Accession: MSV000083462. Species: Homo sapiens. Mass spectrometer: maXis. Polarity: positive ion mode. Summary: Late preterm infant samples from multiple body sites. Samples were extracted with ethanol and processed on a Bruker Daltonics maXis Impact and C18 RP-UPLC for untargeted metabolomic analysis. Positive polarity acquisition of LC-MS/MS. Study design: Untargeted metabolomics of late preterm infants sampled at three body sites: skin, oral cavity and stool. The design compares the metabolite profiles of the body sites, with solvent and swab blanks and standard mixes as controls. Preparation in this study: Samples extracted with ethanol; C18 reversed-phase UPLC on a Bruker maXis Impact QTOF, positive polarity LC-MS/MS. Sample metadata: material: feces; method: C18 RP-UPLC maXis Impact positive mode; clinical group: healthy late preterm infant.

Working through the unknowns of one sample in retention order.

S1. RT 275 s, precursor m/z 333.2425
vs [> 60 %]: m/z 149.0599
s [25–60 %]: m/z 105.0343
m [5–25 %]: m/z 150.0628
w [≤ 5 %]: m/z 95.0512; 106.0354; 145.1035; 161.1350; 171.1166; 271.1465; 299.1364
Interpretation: Tentative composition C21H33O3+. Confidence 0.74.

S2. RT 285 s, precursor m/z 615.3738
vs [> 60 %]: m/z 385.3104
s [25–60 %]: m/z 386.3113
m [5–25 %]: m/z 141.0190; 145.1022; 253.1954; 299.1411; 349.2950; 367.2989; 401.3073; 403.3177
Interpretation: Assigned ions: 403.3177 C26H43O3+, 401.3073 C26H41O3+, 385.3104 C26H41O2+, 349.2950 C19H41O5+, 299.1411 C22H19O+, 253.1954 C19H25+. Ion C32H55O11+, likely [M+H]+ of C32H54O11; structure open. Likely class: Steroids and steroid derivatives. Confidence 0.82.

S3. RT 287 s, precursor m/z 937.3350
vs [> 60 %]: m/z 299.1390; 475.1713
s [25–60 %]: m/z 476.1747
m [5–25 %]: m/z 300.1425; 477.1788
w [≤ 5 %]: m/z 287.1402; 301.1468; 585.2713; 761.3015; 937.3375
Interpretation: Tentatively Bilirubin diglucuronide, C=CC1=C(C)C(=Cc2[nH]c(Cc3[nH]c(C=C4NC(=O)C(C)=C4C=C)c(C)c3CCC(=O)OC3OC(C(=O)O)C(O)C(O)C3O)c(CCC(=O)OC3OC(C(=O)O)C(O)C(O)C3O)c2C)NC1=O or a related isomer (C45H52N4O18, [M+H]+). Likely class: Tetrapyrroles and derivatives. Confidence 0.52.
Ranked candidates for C45H52N4O18 [M+H]+: Bilirubin diglucuronide, C=CC1=C(C)C(=Cc2[nH]c(Cc3[nH]c(C=C4NC(=O)C(C)=C4C=C)c(C)c3CCC(=O)OC3OC(C(=O)O)C(O)C(O)C3O)c(CCC(=O)OC3OC(C(=O)O)C(O)C(O)C3O)c2C)NC1=O (0.30) | C=CC1=C(C)C(OC(=O)C2OC(O)C(O)C(O)C2O)=NC1=Cc1[nH]c(Cc2[nH]c(C=C3N=C(OC(=O)C4OC(O)C(O)C(O)C4O)C(C=C)=C3C)c(C)c2CCC(=O)O)c(CCC(=O)O)c1C (0.04) | none of these (0.66)

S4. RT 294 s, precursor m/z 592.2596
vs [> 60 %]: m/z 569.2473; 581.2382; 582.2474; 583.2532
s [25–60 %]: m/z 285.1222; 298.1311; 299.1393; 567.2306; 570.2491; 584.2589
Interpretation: No confident formula. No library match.

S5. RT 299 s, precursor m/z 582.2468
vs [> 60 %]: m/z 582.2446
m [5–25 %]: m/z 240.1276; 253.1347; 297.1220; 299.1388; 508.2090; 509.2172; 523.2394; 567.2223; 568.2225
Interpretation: No confident formula. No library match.

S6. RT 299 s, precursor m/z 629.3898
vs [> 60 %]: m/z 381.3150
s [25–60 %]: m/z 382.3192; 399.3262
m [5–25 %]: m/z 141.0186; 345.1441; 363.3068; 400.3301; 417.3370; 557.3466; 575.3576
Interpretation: Ion C33H57O11+, likely [M+H]+ of C33H56O11; structure open. Much of the strong signal is not assigned to this ion.

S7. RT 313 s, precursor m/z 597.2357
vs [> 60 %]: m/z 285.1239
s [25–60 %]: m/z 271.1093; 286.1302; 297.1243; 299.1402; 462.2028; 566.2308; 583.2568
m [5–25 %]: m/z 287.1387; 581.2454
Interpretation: Ion C33H33N4O7+, likely [M+H]+ of C33H32N4O7; structure open. A better scan would help confirm this. Confidence 0.75.

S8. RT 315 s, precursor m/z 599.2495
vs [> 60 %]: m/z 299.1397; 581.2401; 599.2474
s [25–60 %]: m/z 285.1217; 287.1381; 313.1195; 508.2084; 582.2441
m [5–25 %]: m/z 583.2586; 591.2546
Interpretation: Losses from the precursor: H2O to 581.2401. Tentative composition C33H35N4O7+. A better scan would help confirm this. Confidence 0.77.

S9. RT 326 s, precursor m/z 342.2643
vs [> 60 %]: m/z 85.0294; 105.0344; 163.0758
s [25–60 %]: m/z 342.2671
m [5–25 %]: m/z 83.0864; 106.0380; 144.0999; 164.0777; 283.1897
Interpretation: Losses from the precursor: C3H9N to 283.1897. A weak lead: CAR 12:1, C19H36NO4, [M]+. A better scan would help confirm this. Confidence 0.59.

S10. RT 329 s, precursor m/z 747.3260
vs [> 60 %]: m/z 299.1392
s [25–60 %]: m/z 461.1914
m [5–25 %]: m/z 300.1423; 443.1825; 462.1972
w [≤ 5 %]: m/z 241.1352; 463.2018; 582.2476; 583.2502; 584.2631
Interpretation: Tentatively C=CC1=C(C)C(=Cc2[nH]c(Cc3[nH]c(C=C4NC(=O)C(C)=C4C=C)c(C)c3CCC(=O)OCC3OC(O)C(O)C(O)C3O)c(CCC(=O)O)c2C)NC1=O or a related isomer (C39H46N4O11, [M+H]+). Confidence 0.52.
Ranked candidates for C39H46N4O11 [M+H]+: C=CC1=C(C)C(=Cc2[nH]c(Cc3[nH]c(C=C4NC(=O)C(C)=C4C=C)c(C)c3CCC(=O)OCC3OC(O)C(O)C(O)C3O)c(CCC(=O)O)c2C)NC1=O (0.08) | C=CC1=C(C)C(=Cc2[nH]c(Cc3[nH]c(C=C4NC(=O)C(C)=C4C=C)c(C)c3CCC(=O)O)c(CCC(=O)OC3OC(CO)C(O)C(O)C3O)c2C)NC1=O (0.08) | C=CC1=C(C)C(=Cc2[nH]c(Cc3[nH]c(C=C4NC(=O)C(C)=C4C=C)c(C)c3CCC(=O)O)c(CCC(=O)OC3C(O)OC(CO)C(O)C3O)c2C)NC1=O (in silico) (0.03) | none of these (0.81)

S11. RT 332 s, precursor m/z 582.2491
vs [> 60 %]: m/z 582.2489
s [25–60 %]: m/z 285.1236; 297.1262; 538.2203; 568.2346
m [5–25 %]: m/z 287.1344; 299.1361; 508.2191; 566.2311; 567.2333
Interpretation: Formula candidates: C35H36NO7+ (score 0.15, explains 96%). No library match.

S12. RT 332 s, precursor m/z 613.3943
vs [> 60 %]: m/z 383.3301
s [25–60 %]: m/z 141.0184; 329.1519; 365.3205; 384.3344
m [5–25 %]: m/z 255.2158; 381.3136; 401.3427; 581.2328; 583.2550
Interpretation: Fragments: 401.3427 C27H45O2+, 383.3301 C27H43O+, 329.1519 C23H21O2+, 141.0184 C6H5O4+. Tentatively cholestane-3,7,12,25-tetrol-3-glucuronide, CC(CCCC(C)(C)O)C1CCC2C3C(O)CC4CC(OC5OC(C(=O)O)C(O)C(O)C5O)CCC4(C)C3CC(O)C12C or a related isomer (C33H56O10, [M+H]+). Likely class: Steroids and steroid derivatives. Confidence 0.50.
Ranked candidates for C33H56O10 [M+H]+: cholestane-3,7,12,25-tetrol-3-glucuronide, CC(CCCC(C)(C)O)C1CCC2C3C(O)CC4CC(OC5OC(C(=O)O)C(O)C(O)C5O)CCC4(C)C3CC(O)C12C (0.19) | none of these (0.81)

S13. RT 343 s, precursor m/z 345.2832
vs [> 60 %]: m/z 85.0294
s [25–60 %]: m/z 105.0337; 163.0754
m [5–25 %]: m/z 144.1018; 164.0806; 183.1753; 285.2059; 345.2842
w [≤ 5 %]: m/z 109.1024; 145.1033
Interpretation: Tentative composition C19H38NO4+. The selected precursor is its M+1 isotope peak. Confidence 0.73.

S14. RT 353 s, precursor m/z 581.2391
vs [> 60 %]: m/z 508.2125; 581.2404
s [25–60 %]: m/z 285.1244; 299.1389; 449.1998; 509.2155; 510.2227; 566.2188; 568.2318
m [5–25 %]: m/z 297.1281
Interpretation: Losses from the precursor: C5H8O4 to 449.1998. Ion C33H33N4O6+, likely [M+H]+ of C33H32N4O6; structure open. Likely class: Tetrapyrroles and derivatives. Confidence 0.76.

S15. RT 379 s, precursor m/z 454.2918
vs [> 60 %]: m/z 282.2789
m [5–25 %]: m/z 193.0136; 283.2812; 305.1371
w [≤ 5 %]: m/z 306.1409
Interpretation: Tentatively GPNAE 16:0, CCCCCCCCCCCCCCCC(=O)NCCOP(=O)(O)OCC(O)CO or a related isomer (C21H44NO7P, [M+H]+). Likely class: Glycerophospholipids. Confidence 0.67.
Ranked candidates for C21H44NO7P [M+H]+: GPNAE 16:0, CCCCCCCCCCCCCCCC(=O)NCCOP(=O)(O)OCC(O)CO (0.67) | none of these (0.33)

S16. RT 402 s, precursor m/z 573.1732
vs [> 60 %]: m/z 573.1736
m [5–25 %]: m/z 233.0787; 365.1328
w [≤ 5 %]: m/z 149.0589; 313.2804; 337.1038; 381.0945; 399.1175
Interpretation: Ion C30H30NaO10+, likely [M+Na]+ of C30H30O10; structure open. A better scan would help confirm this. Confidence 0.71.
Ranked candidates for C30H30O10 [M+Na]+: O=C(OCCOCCOC(=O)c1ccccc1C(=O)OCCOCCOC(=O)c1ccccc1)c1ccccc1 (in silico) (0.13) | none of these (0.87)

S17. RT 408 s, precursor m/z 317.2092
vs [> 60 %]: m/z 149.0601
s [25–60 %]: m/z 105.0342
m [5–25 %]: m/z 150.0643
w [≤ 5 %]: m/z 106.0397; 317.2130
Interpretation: A weak lead: FA 18:3;O, C18H30O3, [M+Na]+. Another ion of the same compound would help confirm this. Confidence 0.61.

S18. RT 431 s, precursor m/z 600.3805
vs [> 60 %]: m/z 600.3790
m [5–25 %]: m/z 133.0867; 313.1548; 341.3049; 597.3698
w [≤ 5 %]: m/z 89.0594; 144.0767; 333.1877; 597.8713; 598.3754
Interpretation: Low-mass fragments fit 89.0594 C4H9O2+. No confident formula. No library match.

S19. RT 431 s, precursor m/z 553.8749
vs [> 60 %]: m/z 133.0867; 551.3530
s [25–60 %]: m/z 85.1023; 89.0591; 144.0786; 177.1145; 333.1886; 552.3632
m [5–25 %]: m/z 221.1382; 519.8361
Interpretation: Low-mass fragments fit 89.0591 C4H9O2+, 85.1023 C6H13+. No confident formula. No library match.

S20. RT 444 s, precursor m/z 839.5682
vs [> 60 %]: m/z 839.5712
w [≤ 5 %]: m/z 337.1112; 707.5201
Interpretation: Losses from the precursor: C5H8O4 to 707.5201. Tentative composition C41H84NaO15+. A better scan would help confirm this. Confidence 0.70.
Ranked candidates for C41H84O15 [M+Na]+: CCCCCCCCCCCCCOCCOCCOCCOCCOCCOCCOCCOCCOCCOCCOCCOCCOCCOCCO (0.29) | CC(C)CCCCCCCCCCOCCOCCOCCOCCOCCOCCOCCOCCOCCOCCOCCOCCOCCOCCO (0.03) | none of these (0.68)

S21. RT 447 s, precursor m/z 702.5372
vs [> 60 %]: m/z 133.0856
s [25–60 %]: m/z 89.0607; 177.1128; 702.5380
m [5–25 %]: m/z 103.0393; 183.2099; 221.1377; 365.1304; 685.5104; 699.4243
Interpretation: Losses from the precursor: NH3 to 685.5104. Ion C35H76NO12+, likely [M+NH4]+ of C35H72O12; structure open. Confidence 0.71.
Ranked candidates for C35H72O12 [M+NH4]+: CCCCCCCCCCCCCOCCOCCOCCOCCOCCOCCOCCOCCOCCOCCOCCO (0.29) | CC(C)CCCCCCCCCCOCCOCCOCCOCCOCCOCCOCCOCCOCCOCCOCCO (0.10) | none of these (0.61)

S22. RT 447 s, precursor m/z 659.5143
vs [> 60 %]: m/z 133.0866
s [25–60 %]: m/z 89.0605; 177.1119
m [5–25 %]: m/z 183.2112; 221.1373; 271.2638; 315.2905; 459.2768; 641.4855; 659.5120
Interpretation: Tentative composition C33H72NO11+. The selected precursor is its M+1 isotope peak. Confidence 0.52.

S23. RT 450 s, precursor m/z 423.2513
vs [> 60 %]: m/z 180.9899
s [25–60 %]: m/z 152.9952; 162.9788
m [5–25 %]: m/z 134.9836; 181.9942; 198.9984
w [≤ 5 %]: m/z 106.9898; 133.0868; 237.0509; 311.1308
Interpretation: Tentatively dibutyl 2-dibutoxyphosphorylbutanedioate, CCCCOC(=O)CC(C(=O)OCCCC)P(=O)(OCCCC)OCCCC (C20H39O7P, [M+H]+). A better scan would help confirm this. Confidence 0.58.
Ranked candidates for C20H39O7P [M+H]+: dibutyl 2-dibutoxyphosphorylbutanedioate, CCCCOC(=O)CC(C(=O)OCCCC)P(=O)(OCCCC)OCCCC (0.58) | none of these (0.42)

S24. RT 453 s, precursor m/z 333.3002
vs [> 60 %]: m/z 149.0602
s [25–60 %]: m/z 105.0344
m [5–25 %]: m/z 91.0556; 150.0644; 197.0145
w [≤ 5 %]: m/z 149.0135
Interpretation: Tentative composition C19H41O4+. A better scan would help confirm this.

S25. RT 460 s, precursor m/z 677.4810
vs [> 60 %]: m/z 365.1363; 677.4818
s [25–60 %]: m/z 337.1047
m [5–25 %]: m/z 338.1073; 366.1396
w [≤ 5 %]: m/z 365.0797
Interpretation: Tentative composition C34H70NaO11+. Another ion of the same compound would help confirm this.

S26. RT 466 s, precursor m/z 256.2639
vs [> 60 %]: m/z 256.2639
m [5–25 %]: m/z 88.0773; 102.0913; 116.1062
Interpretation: Likely Palmitamide, CCCCCCCCCCCCCCCC(N)=O or a close isomer (C16H33NO, [M+H]+). Likely class: Fatty Acyls. Confidence 0.77.
Ranked candidates for C16H33NO [M+H]+: Palmitamide, CCCCCCCCCCCCCCCC(N)=O (0.77) | none of these (0.23)

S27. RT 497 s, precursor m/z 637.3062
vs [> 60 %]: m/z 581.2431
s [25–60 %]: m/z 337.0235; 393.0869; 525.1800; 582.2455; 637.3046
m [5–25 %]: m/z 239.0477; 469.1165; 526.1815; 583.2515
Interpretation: Losses from the precursor: C4H8 to 581.2431. Peaks explained: 581.2431 C29H43O8P2+, 525.1800 C25H35O8P2+, 469.1165 C21H27O8P2+, 393.0869 C15H23O8P2+. Tentative composition C33H51O8P2+. Confidence 0.58.
Ranked candidates for C33H50O8P2 [M+H]+: CC(C)(C)c1ccc(OP2(=O)OCC3(CO2)COP(=O)(Oc2ccc(C(C)(C)C)cc2C(C)(C)C)OC3)c(C(C)(C)C)c1 (0.47) | none of these (0.53)

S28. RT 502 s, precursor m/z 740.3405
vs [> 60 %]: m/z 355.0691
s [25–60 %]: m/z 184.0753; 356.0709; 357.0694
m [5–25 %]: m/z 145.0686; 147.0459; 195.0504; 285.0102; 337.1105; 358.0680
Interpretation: Reads as siloxane background ion. Confidence 0.95.

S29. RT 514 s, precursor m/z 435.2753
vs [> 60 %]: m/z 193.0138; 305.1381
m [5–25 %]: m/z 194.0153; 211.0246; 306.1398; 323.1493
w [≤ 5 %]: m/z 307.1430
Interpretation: Ion C25H39O6+, likely [M+H]+ of C25H38O6; structure open. Likely class: Benzene and substituted derivatives. A better scan would help confirm this. Confidence 0.90.
Ranked candidates for C25H38O6 [M+H]+: 2,5-bis(2-ethylhexoxycarbonyl)benzoic acid, CCCCC(CC)COC(=O)c1ccc(C(=O)OCC(CC)CCCC)c(C(=O)O)c1 (0.09) | 2,4-Di-(2-ethylhexyl) trimellitate, CCCCC(CC)COC(=O)c1ccc(C(=O)O)c(C(=O)OCC(CC)CCCC)c1 (0.05) | 3,4-bis(2-ethylhexoxycarbonyl)benzoic acid, CCCCC(CC)COC(=O)c1ccc(C(=O)O)cc1C(=O)OCC(CC)CCCC (0.05) | 2,5-bis(octoxycarbonyl)benzoic acid, CCCCCCCCOC(=O)c1ccc(C(=O)OCCCCCCCC)c(C(=O)O)c1 (0.03) | none of these (0.78)

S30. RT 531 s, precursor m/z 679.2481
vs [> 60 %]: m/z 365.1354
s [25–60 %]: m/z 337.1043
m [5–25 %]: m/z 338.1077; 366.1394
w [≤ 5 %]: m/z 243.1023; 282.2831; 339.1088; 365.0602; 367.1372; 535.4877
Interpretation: Formula candidates: C29H43O18+ (score 0.21, explains 89%). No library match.

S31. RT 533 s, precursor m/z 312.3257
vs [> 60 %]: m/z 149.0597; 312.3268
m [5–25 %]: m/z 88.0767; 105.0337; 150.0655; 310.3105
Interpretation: Composition C20H42NO+; not identified further. A better scan would help confirm this.

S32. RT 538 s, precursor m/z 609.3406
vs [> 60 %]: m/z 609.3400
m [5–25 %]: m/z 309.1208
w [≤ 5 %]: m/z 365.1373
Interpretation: Tentative composition C34H50NaO8+. A better scan would help confirm this.

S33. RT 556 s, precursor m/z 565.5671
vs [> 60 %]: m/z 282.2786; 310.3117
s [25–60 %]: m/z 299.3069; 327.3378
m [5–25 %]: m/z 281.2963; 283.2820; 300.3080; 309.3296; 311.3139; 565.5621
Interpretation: Likely N-[2-(hexadecanoylamino)ethyl]octadecanamide, CCCCCCCCCCCCCCCCCC(=O)NCCNC(=O)CCCCCCCCCCCCCCC or a close isomer (C36H72N2O2, [M+H]+). Likely class: Fatty Acyls. Confidence 0.73.
Ranked candidates for C36H72N2O2 [M+H]+: N-[2-(hexadecanoylamino)ethyl]octadecanamide, CCCCCCCCCCCCCCCCCC(=O)NCCNC(=O)CCCCCCCCCCCCCCC (0.73) | none of these (0.27)

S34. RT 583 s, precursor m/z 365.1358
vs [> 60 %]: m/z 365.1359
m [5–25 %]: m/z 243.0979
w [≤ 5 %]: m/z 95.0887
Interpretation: Tentative composition C20H22NaO5+. A better scan would help confirm this. Confidence 0.81.

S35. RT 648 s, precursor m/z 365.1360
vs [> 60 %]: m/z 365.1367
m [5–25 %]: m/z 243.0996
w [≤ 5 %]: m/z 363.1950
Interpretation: Composition C20H22NaO5+; not identified further. A better scan would help confirm this. Confidence 0.92.
